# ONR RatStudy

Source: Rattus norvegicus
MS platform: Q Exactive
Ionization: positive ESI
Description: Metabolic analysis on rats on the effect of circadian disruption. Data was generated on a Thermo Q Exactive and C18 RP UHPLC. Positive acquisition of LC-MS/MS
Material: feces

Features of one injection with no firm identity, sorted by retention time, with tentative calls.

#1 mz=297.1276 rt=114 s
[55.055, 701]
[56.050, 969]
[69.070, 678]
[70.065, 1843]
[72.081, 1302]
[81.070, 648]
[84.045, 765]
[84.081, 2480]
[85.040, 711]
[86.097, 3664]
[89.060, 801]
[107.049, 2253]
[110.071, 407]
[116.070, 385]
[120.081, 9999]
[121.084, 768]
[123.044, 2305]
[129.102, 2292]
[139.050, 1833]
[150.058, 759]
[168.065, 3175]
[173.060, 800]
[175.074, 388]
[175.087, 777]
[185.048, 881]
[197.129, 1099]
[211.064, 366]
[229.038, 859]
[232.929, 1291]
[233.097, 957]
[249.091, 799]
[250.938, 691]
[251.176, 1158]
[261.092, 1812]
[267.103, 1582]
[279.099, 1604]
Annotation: Likely H-Phe-Met-OH, CSCCC(NC(=O)C(N)Cc1ccccc1)C(=O)O or a close isomer (C14H20N2O3S, [M+H]+). (p = 0.74).
Ranked candidates for C14H20N2O3S [M+H]+: H-Phe-Met-OH, CSCCC(NC(=O)C(N)Cc1ccccc1)C(=O)O: 20%; none of these: 80%

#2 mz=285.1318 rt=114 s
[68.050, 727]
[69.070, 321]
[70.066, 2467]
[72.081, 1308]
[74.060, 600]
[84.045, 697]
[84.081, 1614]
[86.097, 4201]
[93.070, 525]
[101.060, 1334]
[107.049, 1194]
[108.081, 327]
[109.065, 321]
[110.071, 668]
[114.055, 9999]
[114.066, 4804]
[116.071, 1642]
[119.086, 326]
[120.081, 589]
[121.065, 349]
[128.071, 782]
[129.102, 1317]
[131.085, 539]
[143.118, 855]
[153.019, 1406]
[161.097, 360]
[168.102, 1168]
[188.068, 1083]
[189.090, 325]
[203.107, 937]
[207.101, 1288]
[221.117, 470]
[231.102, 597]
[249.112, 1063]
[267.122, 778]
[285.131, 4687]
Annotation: Neutral losses: 2 H2O to 249.112. Low-mass fragments fit 116.071 C5H10NO2+, 114.055 C5H8NO2+, 86.097 C5H12N+, 84.081 C5H10N+, 84.045 C4H6NO+, 72.081 C4H10N+, 70.066 C4H8N+, 68.050 C4H6N+. Possible markers: 86.097 (leucine or isoleucine immonium), 84.081 (lysine or pipecolate immonium), 70.066 (proline immonium).

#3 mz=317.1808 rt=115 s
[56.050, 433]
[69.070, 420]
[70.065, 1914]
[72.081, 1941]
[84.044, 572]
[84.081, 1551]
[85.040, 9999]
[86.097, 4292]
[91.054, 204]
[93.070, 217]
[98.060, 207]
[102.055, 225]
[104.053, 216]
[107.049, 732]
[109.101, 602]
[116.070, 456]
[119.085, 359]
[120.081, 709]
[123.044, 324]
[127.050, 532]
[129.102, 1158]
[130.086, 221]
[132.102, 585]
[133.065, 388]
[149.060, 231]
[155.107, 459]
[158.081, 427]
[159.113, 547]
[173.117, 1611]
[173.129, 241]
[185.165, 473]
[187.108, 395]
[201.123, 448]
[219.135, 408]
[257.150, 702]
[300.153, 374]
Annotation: Tentative composition C13H25N4O5+. (p = 0.54)

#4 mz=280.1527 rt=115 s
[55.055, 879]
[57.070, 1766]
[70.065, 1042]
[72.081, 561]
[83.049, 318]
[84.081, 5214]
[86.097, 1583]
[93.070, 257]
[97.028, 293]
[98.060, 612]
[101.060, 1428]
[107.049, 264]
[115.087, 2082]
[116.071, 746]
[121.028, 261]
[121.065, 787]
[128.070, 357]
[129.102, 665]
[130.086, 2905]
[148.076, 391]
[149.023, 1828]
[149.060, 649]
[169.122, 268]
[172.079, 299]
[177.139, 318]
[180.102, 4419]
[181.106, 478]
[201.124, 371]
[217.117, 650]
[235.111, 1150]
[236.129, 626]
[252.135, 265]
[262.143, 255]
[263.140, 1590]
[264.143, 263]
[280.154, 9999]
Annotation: Tentative composition C15H22NO4+. A better scan would help confirm this. (p = 0.60)

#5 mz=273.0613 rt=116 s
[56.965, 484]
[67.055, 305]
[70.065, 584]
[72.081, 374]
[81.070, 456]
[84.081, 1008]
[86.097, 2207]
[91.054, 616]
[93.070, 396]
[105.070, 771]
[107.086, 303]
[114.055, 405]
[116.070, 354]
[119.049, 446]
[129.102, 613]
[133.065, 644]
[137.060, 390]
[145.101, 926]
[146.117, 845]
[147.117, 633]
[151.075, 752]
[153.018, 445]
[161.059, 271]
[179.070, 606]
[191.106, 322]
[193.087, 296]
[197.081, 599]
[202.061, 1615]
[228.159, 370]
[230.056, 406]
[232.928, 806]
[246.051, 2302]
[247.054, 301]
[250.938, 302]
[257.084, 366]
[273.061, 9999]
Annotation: Tentative composition C12H9N4O4+. A better scan would help confirm this.

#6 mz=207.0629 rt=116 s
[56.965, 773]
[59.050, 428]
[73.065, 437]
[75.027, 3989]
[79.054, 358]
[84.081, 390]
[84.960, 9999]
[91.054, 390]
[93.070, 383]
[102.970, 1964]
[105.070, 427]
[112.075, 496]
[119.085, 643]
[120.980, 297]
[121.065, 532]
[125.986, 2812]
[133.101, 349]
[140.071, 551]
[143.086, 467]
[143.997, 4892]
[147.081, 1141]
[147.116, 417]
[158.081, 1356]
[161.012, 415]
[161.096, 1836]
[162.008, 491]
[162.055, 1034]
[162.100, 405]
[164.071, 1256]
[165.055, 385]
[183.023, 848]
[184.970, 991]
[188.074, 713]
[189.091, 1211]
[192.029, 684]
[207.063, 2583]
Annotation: The ion is C9H12NaO4+. A better scan would help confirm this. Much of the strong signal is not assigned to this ion.

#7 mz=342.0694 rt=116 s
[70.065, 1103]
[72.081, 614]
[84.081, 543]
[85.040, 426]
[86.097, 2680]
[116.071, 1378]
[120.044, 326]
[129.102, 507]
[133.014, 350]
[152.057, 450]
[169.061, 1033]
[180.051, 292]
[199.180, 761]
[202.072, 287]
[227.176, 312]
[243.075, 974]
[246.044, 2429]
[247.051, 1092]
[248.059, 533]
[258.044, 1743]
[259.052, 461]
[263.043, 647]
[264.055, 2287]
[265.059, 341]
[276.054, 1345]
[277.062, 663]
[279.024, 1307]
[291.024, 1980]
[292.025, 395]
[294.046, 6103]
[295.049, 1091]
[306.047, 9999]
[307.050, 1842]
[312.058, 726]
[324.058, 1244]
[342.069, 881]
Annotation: Neutral losses: H2O to 324.058, 2 H2O to 306.047. Low-mass fragments fit 116.071 C5H10NO2+, 86.097 C5H12N+, 84.081 C5H10N+, 72.081 C4H10N+, 70.065 C4H8N+. Possible markers: 86.097 (leucine or isoleucine immonium).

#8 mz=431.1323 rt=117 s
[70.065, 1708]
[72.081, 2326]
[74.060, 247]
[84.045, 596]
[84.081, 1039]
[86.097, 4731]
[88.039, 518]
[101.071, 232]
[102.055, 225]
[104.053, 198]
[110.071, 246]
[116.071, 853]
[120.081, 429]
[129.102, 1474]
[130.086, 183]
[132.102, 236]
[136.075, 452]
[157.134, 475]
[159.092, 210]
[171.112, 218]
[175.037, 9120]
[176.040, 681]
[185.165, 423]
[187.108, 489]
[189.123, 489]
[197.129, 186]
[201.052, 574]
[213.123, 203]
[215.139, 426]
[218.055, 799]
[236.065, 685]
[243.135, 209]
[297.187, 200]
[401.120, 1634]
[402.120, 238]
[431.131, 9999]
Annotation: Low-mass fragments fit 116.071 C5H10NO2+, 88.039 C3H6NO2+, 86.097 C5H12N+, 84.081 C5H10N+, 84.045 C4H6NO+, 72.081 C4H10N+, 70.065 C4H8N+. Possible markers: 86.097 (leucine or isoleucine immonium), 70.065 (proline immonium).

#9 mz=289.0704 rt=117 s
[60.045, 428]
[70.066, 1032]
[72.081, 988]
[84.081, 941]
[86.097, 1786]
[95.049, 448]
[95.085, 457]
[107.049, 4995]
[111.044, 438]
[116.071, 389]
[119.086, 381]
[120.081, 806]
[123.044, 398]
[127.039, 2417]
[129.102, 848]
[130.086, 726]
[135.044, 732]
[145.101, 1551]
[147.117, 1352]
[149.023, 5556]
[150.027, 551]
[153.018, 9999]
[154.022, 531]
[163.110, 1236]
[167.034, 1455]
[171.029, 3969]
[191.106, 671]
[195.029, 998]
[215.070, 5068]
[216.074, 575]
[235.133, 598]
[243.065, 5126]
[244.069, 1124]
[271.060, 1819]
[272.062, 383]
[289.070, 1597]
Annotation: Neutral losses: H2O to 271.060, CH2O2 to 243.065, C2H2O3 to 215.070. Low-mass fragments fit 86.097 C5H12N+, 84.081 C5H10N+, 72.081 C4H10N+, 70.066 C4H8N+. Possible markers: 86.097 (leucine or isoleucine immonium).

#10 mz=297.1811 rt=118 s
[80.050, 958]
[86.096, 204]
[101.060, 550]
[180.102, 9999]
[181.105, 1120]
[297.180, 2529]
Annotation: Tentative composition C15H25N2O4+. A better scan would help confirm this. (p = 0.60)

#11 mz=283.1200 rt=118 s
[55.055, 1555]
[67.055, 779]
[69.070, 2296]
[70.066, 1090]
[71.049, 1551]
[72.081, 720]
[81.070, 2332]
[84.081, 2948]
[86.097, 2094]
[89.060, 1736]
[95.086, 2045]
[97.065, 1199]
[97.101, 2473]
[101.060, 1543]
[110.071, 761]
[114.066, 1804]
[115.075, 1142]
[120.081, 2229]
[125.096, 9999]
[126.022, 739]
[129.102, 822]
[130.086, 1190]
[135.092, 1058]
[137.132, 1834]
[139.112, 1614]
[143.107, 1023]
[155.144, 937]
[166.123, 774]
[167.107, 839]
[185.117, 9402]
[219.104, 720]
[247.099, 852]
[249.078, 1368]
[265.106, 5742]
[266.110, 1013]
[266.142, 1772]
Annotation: Low-mass fragments fit 137.132 C10H17+, 120.081 C8H10N+, 97.101 C7H13+, 95.086 C7H11+, 86.097 C5H12N+, 84.081 C5H10N+, 81.070 C6H9+, 69.070 C5H9+. Possible markers: 120.081 (phenylalanine immonium), 86.097 (leucine or isoleucine immonium), 84.081 (lysine or pipecolate immonium).

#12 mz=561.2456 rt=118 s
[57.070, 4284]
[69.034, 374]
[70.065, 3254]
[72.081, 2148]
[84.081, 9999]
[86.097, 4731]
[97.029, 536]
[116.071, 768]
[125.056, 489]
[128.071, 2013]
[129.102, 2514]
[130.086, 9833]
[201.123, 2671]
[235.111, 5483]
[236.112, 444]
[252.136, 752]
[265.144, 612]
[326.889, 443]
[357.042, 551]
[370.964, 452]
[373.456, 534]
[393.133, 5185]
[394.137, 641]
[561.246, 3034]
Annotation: Low-mass fragments fit 116.071 C5H10NO2+, 86.097 C5H12N+, 84.081 C5H10N+, 72.081 C4H10N+, 70.065 C4H8N+, 57.070 C4H9+. Possible markers: 86.097 (leucine or isoleucine immonium), 84.081 (lysine or pipecolate immonium), 70.065 (proline immonium).

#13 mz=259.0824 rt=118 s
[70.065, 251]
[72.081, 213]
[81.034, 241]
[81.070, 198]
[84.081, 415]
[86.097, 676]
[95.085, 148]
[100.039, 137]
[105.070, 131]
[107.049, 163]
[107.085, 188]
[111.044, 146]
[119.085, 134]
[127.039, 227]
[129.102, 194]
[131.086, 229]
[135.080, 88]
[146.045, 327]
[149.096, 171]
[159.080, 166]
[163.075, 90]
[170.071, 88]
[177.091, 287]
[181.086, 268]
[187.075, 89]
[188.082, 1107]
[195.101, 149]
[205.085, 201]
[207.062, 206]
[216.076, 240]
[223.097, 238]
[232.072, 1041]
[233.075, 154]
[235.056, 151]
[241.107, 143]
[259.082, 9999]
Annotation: Tentative composition C12H11N4O3+.

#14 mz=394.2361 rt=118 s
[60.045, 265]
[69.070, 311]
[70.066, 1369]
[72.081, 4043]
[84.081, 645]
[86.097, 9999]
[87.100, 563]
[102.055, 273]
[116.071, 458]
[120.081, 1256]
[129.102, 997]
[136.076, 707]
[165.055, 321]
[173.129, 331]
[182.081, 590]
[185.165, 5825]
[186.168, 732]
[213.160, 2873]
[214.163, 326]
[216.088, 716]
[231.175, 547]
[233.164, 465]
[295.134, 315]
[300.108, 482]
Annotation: C20H32N3O5+; most likely C20H31N3O5 as [M+H]+. No structure assigned. Class: Polypeptides. (p = 0.99).
Ranked candidates for C20H31N3O5 [M+H]+: Ile-Val-Tyr, CCC(C)C(N)C(=O)NC(C(=O)NC(Cc1ccc(O)cc1)C(=O)O)C(C)C: 6%; Val-Ile-Tyr, CCC(C)C(NC(=O)C(N)C(C)C)C(=O)NC(Cc1ccc(O)cc1)C(=O)O: 5%; none of these: 89%

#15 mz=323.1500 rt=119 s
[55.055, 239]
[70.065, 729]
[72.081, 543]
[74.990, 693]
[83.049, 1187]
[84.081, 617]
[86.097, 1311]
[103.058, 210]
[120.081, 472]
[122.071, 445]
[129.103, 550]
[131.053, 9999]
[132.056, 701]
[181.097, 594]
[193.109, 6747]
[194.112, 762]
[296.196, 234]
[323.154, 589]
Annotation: Low-mass fragments fit 129.103 C6H13N2O+, 86.097 C5H12N+, 84.081 C5H10N+, 72.081 C4H10N+, 70.065 C4H8N+.
